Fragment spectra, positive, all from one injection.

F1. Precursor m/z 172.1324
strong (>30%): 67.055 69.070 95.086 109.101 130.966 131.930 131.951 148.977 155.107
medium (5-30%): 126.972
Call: Ion C9H18NO2+, likely [M+NH4]+ of C9H14O2; structure open. RT 0.9 min.

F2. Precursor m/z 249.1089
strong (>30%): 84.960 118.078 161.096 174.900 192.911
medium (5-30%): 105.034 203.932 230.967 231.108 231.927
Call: Best ion formula, uncertain: C9H17N2O6+. This scan alone may not settle the call. Much of the strong signal is not assigned to this ion. RT 1.3 min.

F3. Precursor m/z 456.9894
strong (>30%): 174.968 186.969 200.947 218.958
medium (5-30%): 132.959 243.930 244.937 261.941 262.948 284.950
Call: Likely inorganic or metal-containing ion. RT 1.9 min.

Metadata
Listed for the study as a whole: Bacteria, Fungi
Instrument: Q Exactive Plus
Preparation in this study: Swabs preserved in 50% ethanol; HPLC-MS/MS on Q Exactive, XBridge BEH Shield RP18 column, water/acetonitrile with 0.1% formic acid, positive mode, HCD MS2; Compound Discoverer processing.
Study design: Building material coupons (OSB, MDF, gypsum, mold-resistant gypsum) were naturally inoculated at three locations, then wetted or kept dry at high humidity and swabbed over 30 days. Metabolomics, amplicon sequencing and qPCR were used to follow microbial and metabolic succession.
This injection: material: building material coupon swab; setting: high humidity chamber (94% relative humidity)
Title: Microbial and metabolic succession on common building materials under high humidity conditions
